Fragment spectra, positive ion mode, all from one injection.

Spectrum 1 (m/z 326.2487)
(158.0643, 6%), (159.0670, 20%), (160.0771, 12%) C10H10NO+ loss of C12H22, (172.0762, 42%) C11H10NO+ loss of C11H22, (173.0839, 12%), (183.0666, 7%), (184.0769, 18%) C12H10NO+ loss of C10H22, (185.0865, 11%), (186.0938, 12%), (190.0303, 18%), (198.0928, 20%) C13H12NO+ loss of C9H20, (200.1044, 12%), (324.2347, 61%), (326.2491, 100%) C22H32NO+ precursor
-> C22H32NO+; most likely C22H31NO as [M+H]+. No structure assigned. Estimated probability 0.95. It comes off at 5.1 min.
Candidates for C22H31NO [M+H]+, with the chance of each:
- 2-[(E)-tridec-4-enyl]-1H-quinolin-4-one, CCCCCCCCC=CCCCc1cc(=O)c2ccccc2[nH]1: 0.30
- 3-[(E)-dodec-1-enyl]-2-methyl-1H-quinolin-4-one, CCCCCCCCCCC=Cc1c(C)[nH]c2ccccc2c1=O: 0.05
- not listed: 0.65

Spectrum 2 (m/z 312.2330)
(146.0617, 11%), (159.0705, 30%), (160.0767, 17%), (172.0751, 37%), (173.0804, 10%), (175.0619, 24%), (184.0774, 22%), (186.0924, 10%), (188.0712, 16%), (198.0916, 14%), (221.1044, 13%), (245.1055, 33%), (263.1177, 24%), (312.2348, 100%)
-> Ion formula C21H30NO+; adduct and structure open. This scan alone may not settle the call. It comes off at 5.1 min.

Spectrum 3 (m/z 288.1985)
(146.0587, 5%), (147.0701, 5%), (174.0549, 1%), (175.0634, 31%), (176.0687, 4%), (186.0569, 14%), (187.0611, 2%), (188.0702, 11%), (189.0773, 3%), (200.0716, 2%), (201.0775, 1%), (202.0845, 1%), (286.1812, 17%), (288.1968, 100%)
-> Probably not a sample metabolite as such: calcium adduct ion, CaC17H30N+. Estimated probability 0.56. It comes off at 5.1 min.

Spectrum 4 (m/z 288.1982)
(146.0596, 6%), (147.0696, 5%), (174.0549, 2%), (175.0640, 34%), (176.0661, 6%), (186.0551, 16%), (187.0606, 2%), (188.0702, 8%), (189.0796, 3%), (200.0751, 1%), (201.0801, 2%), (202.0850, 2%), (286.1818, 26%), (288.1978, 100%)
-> Probably not a sample metabolite as such: calcium adduct ion, CaC17H30N+. Estimated probability 0.56. It comes off at 5.1 min.

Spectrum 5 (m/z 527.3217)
(169.0470, 10%) C6H10NaO4+, (187.0580, 8%), (211.1323, 58%), (212.1304, 7%), (227.0969, 7%), (263.0445, 9%), (263.1142, 12%) C11H19O7+, (287.1207, 7%), (357.1915, 55%), (358.1869, 11%), (381.2616, 100%) C20H38NaO5+ loss of C6H10O4, (382.2597, 23%), (415.2405, 6%), (527.3210, 93%) C26H48NaO9+ precursor
-> [M+Na]+ of C26H48O9; probably Rha-C10-C10, CCCCCCCC(CC(=O)O)OC(=O)CC(CCCCCCC)OC1OC(C)C(O)C(O)C1O or a near isomer. Estimated probability 0.77. It comes off at 5.2 min.
Candidates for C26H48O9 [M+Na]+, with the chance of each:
- Rha-C10-C10, CCCCCCCC(CC(=O)O)OC(=O)CC(CCCCCCC)OC1OC(C)C(O)C(O)C1O: 0.77
- not listed: 0.23

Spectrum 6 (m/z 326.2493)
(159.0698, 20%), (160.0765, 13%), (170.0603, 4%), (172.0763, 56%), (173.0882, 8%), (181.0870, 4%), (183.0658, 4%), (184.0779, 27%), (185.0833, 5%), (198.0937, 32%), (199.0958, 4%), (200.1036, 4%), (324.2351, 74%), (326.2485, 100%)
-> C22H32NO+; most likely C22H31NO as [M+H]+. No structure assigned. It comes off at 5.2 min.

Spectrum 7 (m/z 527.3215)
(187.0570, 7%) C6H12NaO5+, (203.0237, 6%), (211.1335, 36%) C12H19O3+, (212.1342, 7%), (245.0378, 6%), (263.1223, 9%) C13H20NaO4+, (299.1178, 7%), (357.1885, 83%), (358.1937, 20%), (381.2607, 71%) C20H38NaO5+ loss of C6H10O4, (382.2671, 14%), (392.1687, 8%), (398.2311, 7%), (527.3196, 100%) C26H48NaO9+ precursor
-> [M+Na]+ of C26H48O9; probably Rha-C10-C10, CCCCCCCC(CC(=O)O)OC(=O)CC(CCCCCCC)OC1OC(C)C(O)C(O)C1O or a near isomer. Estimated probability 0.70. It comes off at 5.1 min.
Candidates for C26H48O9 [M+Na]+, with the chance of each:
- Rha-C10-C10, CCCCCCCC(CC(=O)O)OC(=O)CC(CCCCCCC)OC1OC(C)C(O)C(O)C1O: 0.70
- CCCCCCCCC(OC(=O)CC(CCCCCCC)OC1OC(C)C(O)C(O)C1O)C(=O)O: 0.04
- not listed: 0.26

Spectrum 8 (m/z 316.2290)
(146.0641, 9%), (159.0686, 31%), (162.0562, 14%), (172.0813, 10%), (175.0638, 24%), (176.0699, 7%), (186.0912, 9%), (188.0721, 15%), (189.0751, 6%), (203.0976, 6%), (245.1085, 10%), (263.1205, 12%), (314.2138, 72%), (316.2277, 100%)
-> C20H30NO2+; most likely C20H29NO2 as [M+H]+. No structure assigned. It comes off at 5.1 min.

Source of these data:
Source: Pseudomonas aeruginosa
Instrument: microTOF LC
Preparation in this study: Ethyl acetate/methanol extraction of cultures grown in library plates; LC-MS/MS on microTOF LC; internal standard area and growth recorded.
Extract: ethyl acetate/methanol
Strain: PA14
Genotype: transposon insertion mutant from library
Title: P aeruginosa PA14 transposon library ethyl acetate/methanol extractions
Keywords: proteomics
